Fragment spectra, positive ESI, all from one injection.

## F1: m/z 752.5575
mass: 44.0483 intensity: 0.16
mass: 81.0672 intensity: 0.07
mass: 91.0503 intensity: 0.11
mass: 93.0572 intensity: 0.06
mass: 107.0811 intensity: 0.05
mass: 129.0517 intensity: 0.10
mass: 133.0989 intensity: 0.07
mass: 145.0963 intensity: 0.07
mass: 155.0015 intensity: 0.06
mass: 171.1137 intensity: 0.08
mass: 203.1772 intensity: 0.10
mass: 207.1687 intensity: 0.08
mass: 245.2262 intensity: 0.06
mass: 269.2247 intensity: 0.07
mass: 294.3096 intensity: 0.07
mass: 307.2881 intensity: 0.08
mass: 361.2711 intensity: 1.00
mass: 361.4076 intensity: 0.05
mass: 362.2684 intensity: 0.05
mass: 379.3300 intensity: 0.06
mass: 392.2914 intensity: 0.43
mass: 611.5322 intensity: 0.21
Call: Ion C43H79NO7P+, likely [M+H]+ of C43H78NO7P; structure open. Class: Glycerophospholipids. Confidence 0.90. RT 370 s.
Assigned peaks: m/z 379.3300 C21H48O3P+ | m/z 362.2684 C22H36NO3+ | m/z 361.2711 C23H37O3+ | m/z 269.2247 C20H29+ | m/z 245.2262 C18H29+ | m/z 203.1772 C15H23+ | m/z 44.0483 C2H6N+

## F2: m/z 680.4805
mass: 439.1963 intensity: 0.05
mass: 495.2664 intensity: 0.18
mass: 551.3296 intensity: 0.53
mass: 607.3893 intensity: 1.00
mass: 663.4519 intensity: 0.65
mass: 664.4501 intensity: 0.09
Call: Likely Tris(2,4-di-tert-butylphenyl)phosphate, CC(C)(C)c1ccc(OP(=O)(Oc2ccc(C(C)(C)C)cc2C(C)(C)C)Oc2ccc(C(C)(C)C)cc2C(C)(C)C)c(C(C)(C)C)c1 (C42H63O4P, [M+NH4]+). Class: Organic phosphoric acids and derivatives. Confidence 0.76. RT 371 s.
Assigned peaks: m/z 664.4501 C41H63NO4P+ loss of CH4 | m/z 663.4519 C42H64O4P+ loss of NH3 | m/z 607.3893 C38H56O4P+ loss of C4H11N | m/z 551.3296 C34H48O4P+ loss of C8H19N | m/z 495.2664 C30H40O4P+ loss of C12H27N
Ranked candidates for C42H63O4P [M+NH4]+: Tris(2,4-di-tert-butylphenyl)phosphate, CC(C)(C)c1ccc(OP(=O)(Oc2ccc(C(C)(C)C)cc2C(C)(C)C)Oc2ccc(C(C)(C)C)cc2C(C)(C)C)c(C(C)(C)C)c1 (0.76) | none of these (0.24)

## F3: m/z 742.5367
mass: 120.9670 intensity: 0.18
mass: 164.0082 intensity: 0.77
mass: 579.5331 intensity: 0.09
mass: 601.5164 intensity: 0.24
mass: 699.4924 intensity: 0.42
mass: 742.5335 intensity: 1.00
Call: Tentatively the lipid PE 34:0 (C39H78NO8P, [M+Na]+). Confidence 0.57. RT 383 s.
Assigned peaks: m/z 742.5335 precursor | m/z 699.4924 C37H73NaO8P+ loss of C2H5N | m/z 601.5164 C37H70NaO4+ loss of C2H8NO4P | m/z 164.0082 C2H8NNaO4P+ | m/z 120.9670 C2H2O4P+

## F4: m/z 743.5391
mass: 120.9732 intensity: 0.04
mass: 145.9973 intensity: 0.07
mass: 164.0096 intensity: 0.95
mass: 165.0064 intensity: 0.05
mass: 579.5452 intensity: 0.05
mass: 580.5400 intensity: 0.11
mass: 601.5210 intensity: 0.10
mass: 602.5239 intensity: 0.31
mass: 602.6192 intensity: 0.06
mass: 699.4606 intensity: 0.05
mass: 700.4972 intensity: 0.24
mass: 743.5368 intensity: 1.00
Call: Likely the lipid PE 34:0 (C39H78NO8P, [M+Na]+). The selected precursor is its M+1 isotope peak. Confidence 0.83. RT 383 s.

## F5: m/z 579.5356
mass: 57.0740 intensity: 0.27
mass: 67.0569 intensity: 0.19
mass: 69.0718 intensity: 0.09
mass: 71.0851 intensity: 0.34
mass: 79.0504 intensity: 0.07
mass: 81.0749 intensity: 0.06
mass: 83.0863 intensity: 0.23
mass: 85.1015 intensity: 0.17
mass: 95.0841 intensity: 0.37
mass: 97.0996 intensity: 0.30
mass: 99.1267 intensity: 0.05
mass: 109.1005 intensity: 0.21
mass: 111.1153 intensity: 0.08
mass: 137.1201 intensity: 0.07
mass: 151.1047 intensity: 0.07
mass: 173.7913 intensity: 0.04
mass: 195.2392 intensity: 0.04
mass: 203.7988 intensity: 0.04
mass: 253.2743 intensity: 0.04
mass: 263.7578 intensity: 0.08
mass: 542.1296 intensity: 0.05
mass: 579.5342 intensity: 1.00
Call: Best ion formula, uncertain: C37H71O4+. Confidence 0.75. RT 384 s.
Assigned peaks: m/z 579.5342 precursor | m/z 111.1153 C8H15+ | m/z 109.1005 C8H13+ | m/z 97.0996 C7H13+ | m/z 95.0841 C7H11+ | m/z 85.1015 C6H13+ | m/z 83.0863 C6H11+ | m/z 71.0851 C5H11+

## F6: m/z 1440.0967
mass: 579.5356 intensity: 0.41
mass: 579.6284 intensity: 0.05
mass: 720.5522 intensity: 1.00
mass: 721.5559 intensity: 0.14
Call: Best ion formula, uncertain: C78H157N2O16P2+. Another ion of the same compound would help confirm this. Much of the strong signal is not assigned to this ion. RT 385 s.

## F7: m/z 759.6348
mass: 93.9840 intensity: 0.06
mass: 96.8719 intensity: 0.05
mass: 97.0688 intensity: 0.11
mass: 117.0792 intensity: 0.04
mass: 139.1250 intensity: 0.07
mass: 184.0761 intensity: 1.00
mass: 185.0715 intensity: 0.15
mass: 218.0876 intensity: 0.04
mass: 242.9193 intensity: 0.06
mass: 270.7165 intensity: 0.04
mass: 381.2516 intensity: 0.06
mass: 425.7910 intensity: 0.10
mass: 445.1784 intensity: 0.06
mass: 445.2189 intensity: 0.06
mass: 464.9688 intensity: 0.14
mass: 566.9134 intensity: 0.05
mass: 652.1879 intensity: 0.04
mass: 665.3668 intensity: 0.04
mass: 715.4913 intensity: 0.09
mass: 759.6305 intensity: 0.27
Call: Likely the lipid SM 38:1;O2 (C43H87N2O6P, [M+H]+). Confidence 0.80. RT 388 s.
Assigned peaks: m/z 759.6305 precursor | m/z 184.0761 C12H10NO+

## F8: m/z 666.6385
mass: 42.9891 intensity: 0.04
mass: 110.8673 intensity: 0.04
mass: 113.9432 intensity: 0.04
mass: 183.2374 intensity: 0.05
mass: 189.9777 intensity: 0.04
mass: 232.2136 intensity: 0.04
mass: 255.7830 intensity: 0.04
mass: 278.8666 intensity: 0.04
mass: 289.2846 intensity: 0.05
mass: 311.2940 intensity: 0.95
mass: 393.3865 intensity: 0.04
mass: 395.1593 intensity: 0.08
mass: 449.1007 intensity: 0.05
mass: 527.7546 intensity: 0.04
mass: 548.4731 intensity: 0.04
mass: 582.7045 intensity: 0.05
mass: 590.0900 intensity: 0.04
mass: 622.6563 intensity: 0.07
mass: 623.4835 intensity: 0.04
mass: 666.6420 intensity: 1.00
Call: Best ion formula, uncertain: C42H84NO4+. Confidence 0.81. RT 392 s.
Assigned peaks: m/z 666.6420 precursor | m/z 311.2940 C20H39O2+

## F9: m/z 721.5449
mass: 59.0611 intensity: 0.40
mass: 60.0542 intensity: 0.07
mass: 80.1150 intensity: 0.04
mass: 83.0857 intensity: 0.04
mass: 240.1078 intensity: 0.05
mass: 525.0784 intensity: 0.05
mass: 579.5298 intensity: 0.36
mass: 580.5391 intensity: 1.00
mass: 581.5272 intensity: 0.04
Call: Best ion formula, uncertain: C38H78N2O8P+. A better scan would help confirm this. Confidence 0.70. RT 395 s.
Assigned peaks: m/z 579.5298 C37H71O4+ loss of CH7N2O4P | m/z 83.0857 C6H11+ | m/z 59.0611 C2H7N2+

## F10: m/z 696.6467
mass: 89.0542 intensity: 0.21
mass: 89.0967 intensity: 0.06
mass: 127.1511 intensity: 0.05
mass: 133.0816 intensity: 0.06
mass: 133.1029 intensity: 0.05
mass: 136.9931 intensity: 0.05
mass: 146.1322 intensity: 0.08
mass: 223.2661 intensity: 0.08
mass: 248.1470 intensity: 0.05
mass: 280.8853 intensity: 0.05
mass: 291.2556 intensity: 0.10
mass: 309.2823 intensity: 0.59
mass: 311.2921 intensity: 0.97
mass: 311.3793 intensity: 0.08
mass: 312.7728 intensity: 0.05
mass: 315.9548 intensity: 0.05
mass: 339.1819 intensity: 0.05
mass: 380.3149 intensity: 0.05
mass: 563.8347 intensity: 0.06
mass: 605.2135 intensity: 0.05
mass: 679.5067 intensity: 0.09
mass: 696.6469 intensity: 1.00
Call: Best ion formula, uncertain: C43H86NO5+. Confidence 0.75. RT 396 s.
Assigned peaks: m/z 696.6469 precursor | m/z 380.3149 C23H42NO3+ | m/z 311.2921 C20H39O2+ | m/z 248.1470 C11H22NO5+ | m/z 89.0967 C5H13O+

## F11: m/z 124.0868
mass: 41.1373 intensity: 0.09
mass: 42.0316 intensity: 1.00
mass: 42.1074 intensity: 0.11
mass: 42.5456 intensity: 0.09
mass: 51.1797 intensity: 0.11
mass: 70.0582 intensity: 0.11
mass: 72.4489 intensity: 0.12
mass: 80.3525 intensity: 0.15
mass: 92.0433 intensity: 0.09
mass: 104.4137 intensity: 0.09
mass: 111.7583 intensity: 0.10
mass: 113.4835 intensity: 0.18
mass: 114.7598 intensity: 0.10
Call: Ion C6H10N3+, likely [M+H]+ of C6H9N3; structure open. Much of the strong signal is not assigned to this ion. RT 403 s.

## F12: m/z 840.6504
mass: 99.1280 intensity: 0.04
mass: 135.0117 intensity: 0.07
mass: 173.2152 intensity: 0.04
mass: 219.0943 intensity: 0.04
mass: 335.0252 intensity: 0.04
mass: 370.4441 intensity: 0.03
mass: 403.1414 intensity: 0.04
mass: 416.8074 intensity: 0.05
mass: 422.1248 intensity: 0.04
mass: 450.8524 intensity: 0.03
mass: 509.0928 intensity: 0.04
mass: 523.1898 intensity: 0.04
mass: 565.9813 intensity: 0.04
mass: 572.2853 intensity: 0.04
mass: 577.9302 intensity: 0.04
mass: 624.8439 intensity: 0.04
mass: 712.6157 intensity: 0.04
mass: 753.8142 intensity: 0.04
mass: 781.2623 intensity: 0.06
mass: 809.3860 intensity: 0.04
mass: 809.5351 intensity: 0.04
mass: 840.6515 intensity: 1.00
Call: Composition C46H91NNaO10+; not identified further. Another ion of the same compound would help confirm this. RT 403 s.

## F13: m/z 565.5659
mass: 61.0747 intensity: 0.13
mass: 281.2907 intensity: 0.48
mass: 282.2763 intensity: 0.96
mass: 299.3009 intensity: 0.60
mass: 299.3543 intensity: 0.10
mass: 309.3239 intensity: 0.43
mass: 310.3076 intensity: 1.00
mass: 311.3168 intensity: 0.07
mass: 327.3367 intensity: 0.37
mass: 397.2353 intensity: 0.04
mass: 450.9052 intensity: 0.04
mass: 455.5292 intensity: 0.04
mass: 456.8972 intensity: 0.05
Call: Tentatively N-[2-(hexadecanoylamino)ethyl]octadecanamide, CCCCCCCCCCCCCCCCCC(=O)NCCNC(=O)CCCCCCCCCCCCCCC or a related isomer (C36H72N2O2, [M+H]+). Confidence 0.52. RT 406 s.
Assigned peaks: m/z 327.3367 C20H43N2O+ | m/z 310.3076 C20H40NO+ | m/z 309.3239 C20H41N2+ | m/z 282.2763 C18H36NO+ | m/z 61.0747 C2H9N2+
Ranked candidates for C36H72N2O2 [M+H]+: N-[2-(hexadecanoylamino)ethyl]octadecanamide, CCCCCCCCCCCCCCCCCC(=O)NCCNC(=O)CCCCCCCCCCCCCCC (0.42) | none of these (0.58)

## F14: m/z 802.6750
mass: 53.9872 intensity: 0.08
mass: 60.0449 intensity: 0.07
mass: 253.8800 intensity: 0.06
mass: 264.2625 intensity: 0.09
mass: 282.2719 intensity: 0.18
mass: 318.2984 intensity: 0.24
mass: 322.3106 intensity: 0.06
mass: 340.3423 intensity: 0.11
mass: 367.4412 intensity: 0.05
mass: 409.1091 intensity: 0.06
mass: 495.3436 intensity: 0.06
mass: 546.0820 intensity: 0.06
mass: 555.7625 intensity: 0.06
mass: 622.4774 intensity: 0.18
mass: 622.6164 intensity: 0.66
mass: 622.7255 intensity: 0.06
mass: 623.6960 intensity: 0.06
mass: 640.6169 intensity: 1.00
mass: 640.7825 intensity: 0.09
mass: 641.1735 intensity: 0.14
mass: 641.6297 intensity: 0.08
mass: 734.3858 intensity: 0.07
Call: Likely the lipid HexCer 40:0;O3 (C46H91NO9, [M+H]+). RT 409 s.

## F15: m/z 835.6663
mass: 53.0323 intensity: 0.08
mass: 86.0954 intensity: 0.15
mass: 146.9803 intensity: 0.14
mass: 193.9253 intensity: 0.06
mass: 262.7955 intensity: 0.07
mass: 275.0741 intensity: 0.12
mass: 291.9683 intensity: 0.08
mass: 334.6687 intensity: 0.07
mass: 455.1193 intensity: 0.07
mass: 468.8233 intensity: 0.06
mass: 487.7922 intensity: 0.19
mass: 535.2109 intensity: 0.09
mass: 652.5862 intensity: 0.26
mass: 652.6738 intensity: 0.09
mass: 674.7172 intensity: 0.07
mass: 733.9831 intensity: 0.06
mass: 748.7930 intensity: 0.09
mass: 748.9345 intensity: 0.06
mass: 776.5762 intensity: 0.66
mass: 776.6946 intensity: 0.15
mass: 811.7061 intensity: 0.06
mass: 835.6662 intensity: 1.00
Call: Best ion formula, uncertain: C47H93N2NaO6P+. A better scan would help confirm this. RT 412 s.

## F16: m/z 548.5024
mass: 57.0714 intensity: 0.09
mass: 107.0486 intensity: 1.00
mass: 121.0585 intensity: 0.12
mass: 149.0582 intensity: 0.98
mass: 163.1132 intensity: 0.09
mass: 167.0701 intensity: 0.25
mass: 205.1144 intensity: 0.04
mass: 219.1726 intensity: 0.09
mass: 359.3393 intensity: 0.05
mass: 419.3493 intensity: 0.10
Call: Likely Irganox 1076, CCCCCCCCCCCCCCCCCCOC(=O)CCc1cc(C(C)(C)C)c(O)c(C(C)(C)C)c1 or a close isomer (C35H62O3, [M+NH4]+). Class: Fatty Acyls. Confidence 0.80. RT 414 s.
Assigned peaks: m/z 419.3493 C27H47O3+ loss of C8H19N | m/z 219.1726 C15H23O+ | m/z 167.0701 C9H11O3+ | m/z 149.0582 C9H9O2+ | m/z 107.0486 C7H7O+
Ranked candidates for C35H62O3 [M+NH4]+: Irganox 1076, CCCCCCCCCCCCCCCCCCOC(=O)CCc1cc(C(C)(C)C)c(O)c(C(C)(C)C)c1 (0.80) | none of these (0.20)

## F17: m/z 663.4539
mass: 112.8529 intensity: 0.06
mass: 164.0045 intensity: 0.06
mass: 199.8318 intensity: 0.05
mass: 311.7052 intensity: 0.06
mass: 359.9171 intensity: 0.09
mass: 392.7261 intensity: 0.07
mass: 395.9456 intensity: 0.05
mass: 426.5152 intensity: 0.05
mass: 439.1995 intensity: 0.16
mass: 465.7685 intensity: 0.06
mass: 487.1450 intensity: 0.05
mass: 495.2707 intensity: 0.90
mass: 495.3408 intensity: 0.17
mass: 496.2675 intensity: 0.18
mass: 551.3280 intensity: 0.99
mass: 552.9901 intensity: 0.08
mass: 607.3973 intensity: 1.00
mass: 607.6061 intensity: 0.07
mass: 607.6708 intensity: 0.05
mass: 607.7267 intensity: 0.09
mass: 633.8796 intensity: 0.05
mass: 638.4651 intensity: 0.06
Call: Composition C42H64O4P+; not identified further. A better scan would help confirm this. RT 417 s.

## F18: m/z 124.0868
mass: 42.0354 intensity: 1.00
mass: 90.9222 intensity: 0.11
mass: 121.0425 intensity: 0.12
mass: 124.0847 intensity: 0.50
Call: Composition C6H10N3+; not identified further. A better scan would help confirm this. Much of the strong signal is not assigned to this ion. RT 419 s.

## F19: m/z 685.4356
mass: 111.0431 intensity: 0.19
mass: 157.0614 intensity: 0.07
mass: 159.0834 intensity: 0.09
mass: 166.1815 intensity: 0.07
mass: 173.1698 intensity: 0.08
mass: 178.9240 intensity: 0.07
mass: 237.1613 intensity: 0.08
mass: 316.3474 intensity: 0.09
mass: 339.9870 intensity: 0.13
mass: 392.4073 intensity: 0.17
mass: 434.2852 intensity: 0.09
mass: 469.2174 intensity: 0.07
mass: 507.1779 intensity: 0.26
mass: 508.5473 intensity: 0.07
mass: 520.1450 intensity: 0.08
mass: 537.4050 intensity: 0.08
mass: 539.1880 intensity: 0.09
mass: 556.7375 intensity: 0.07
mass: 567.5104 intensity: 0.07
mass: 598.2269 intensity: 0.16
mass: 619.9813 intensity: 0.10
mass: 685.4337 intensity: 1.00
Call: Best ion formula, uncertain: C42H63NaO4P+. Another ion of the same compound would help confirm this. RT 420 s.

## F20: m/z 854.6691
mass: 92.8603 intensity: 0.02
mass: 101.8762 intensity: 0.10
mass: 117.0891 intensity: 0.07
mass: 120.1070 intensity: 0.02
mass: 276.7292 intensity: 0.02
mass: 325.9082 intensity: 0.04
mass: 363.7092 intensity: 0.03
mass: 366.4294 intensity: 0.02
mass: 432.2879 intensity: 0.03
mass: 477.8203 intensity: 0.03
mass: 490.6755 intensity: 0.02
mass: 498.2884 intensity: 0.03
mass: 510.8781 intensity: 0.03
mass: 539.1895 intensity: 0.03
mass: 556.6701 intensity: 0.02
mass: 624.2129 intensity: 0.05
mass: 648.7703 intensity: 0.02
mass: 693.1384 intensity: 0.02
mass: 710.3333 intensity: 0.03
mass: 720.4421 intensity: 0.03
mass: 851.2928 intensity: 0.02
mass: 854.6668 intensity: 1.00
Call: Composition C47H93NNaO10+; not identified further. Another ion of the same compound would help confirm this. RT 420 s.

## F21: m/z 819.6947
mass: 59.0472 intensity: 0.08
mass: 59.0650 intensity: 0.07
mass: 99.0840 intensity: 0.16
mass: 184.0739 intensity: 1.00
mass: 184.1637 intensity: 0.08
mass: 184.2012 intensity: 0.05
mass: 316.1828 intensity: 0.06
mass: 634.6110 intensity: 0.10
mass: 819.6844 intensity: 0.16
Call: Likely the lipid PC O-38:1 (C46H92NO7P, [M+NH4]+). Confidence 0.75. RT 423 s.
Assigned peaks: m/z 819.6844 precursor | m/z 634.6110 C41H80NO3+ loss of C5H16NO4P

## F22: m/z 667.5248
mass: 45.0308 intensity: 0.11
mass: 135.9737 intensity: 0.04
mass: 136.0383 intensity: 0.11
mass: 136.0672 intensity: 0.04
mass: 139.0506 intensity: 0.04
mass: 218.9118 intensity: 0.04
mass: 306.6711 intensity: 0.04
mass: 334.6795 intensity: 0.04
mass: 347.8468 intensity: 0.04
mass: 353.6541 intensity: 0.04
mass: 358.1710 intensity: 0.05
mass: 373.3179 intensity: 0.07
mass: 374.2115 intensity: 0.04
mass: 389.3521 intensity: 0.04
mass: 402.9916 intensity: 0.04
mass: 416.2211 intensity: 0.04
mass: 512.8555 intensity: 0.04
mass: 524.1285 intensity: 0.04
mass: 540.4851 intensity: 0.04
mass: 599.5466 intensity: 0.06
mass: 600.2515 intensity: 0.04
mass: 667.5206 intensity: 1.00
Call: Best ion formula, uncertain: C41H72NaO5+. Another ion of the same compound would help confirm this. RT 425 s.

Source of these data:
Preparation in this study: Urine frozen at -80 C; analysed by Q-TOF LC-MS/MS in positive mode; pooled group samples injected at two volumes.
Study design: Urine metabolomics of patients with minimal change disease and focal segmental glomerulosclerosis compared with healthy controls, to understand glomerular disease pathophysiology. These runs are pooled urine samples per group acquired for MS/MS in positive mode.
Run type: pooled QC
Method: Q-TOF LC-MS/MS positive mode
Dataset: Metabolomics Workbench ST000329 - GNPS - Minimal change disease and focal segmental sclerosis in urine
Repository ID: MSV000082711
